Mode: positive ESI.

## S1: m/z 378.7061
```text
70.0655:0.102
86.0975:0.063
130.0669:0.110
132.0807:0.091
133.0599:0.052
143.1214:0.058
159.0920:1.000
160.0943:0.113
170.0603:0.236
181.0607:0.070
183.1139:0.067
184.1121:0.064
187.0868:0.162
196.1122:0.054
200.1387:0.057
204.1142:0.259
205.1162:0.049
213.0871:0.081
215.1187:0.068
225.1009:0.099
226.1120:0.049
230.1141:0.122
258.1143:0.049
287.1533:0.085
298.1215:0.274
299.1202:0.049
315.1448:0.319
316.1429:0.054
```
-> By mass alone: 159.0920 C10H11N2+, 86.0975 C5H12N+, 70.0655 C4H8N+. Possible markers: 159.0920 (tryptophan immonium). RT 4.0 min.

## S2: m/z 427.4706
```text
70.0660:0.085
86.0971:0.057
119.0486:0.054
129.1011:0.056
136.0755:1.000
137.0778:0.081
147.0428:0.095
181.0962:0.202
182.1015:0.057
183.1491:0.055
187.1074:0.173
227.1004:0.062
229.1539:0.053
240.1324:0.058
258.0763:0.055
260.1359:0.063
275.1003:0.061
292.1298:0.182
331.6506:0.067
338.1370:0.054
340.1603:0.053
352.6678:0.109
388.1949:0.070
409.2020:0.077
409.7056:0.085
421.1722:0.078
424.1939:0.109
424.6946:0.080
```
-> By mass alone: 86.0971 C5H12N+, 70.0660 C4H8N+. RT 4.6 min.

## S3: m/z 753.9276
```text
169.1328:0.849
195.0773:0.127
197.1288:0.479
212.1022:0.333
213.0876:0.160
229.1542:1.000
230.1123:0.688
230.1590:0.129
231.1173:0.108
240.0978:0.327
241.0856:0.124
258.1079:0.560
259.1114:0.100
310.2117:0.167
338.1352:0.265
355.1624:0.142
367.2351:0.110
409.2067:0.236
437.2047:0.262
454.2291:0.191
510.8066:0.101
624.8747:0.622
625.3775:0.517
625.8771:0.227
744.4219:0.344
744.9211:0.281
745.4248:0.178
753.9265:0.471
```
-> Unassigned. RT 4.5 min.

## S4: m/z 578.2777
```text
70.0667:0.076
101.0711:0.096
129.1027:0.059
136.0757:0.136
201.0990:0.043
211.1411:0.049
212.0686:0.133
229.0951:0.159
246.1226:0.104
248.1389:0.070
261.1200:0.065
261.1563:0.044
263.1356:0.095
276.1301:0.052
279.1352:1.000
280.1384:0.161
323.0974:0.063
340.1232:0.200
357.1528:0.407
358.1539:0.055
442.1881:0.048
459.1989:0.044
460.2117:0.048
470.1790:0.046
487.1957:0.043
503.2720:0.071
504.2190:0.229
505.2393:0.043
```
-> By mass alone: 129.1027 C6H13N2O+, 101.0711 C4H9N2O+. RT 4.3 min.

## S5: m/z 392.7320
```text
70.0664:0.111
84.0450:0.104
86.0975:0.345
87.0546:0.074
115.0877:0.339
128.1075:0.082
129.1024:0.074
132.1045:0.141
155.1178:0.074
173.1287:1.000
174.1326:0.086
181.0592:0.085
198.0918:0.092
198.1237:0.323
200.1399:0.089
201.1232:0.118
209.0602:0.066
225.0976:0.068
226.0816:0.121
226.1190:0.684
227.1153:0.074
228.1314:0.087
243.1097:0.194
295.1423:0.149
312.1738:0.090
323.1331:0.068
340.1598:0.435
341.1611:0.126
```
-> By mass alone: 128.1075 C7H14NO+, 115.0877 C5H11N2O+, 86.0975 C5H12N+, 84.0450 C4H6NO+. Possible markers: 86.0975 (leucine or isoleucine immonium). RT 4.1 min.

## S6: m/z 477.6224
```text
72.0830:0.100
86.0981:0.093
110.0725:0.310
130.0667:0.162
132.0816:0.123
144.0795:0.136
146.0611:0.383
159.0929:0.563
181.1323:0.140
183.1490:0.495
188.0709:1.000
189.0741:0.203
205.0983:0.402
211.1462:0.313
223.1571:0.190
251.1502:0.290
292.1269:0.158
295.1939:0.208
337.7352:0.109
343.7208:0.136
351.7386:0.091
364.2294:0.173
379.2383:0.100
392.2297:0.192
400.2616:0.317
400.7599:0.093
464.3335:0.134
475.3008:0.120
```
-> By mass alone: 159.0929 C10H11N2+, 132.0816 C9H10N+. Possible markers: 159.0929 (tryptophan immonium). RT 4.8 min.

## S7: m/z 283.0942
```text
115.0552:0.152 <C9H7+>
135.0442:0.452 <C8H7O2+>
143.0494:0.269 <C10H7O+>
159.0188:0.042
159.0467:0.100
171.0434:0.187 <C9H8NaO2+>
173.0552:0.064
201.0536:1.000 <C10H10NaO3+ (loss of C5H6O)>
202.0556:0.036
268.3026:0.037
```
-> Ion formula probably C15H16NaO4+. This ion alone may not settle the call. RT 6.1 min.

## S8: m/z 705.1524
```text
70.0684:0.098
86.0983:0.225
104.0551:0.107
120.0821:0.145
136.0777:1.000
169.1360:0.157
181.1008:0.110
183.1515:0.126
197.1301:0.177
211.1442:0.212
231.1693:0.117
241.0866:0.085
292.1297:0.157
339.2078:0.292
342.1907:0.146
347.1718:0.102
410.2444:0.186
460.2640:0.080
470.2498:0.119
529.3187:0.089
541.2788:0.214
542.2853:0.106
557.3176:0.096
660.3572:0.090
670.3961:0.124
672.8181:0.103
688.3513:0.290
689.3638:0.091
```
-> Not annotated. RT 5.5 min.

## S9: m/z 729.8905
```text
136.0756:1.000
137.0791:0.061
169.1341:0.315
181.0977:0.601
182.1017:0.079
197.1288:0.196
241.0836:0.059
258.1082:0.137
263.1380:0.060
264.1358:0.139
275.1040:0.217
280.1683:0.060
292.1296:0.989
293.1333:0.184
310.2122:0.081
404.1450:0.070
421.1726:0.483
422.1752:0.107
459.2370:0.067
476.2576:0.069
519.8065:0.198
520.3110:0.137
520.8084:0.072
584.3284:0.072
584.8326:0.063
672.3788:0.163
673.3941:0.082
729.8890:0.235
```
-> By mass alone: 169.1341 C9H17N2O+. RT 4.2 min.

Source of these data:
Source given for the study: food metagenome
Mass spectrometer: maXis
Run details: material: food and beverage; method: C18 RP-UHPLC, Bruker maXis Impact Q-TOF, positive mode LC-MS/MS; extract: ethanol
Data set: Global Foodomics dataset 3500
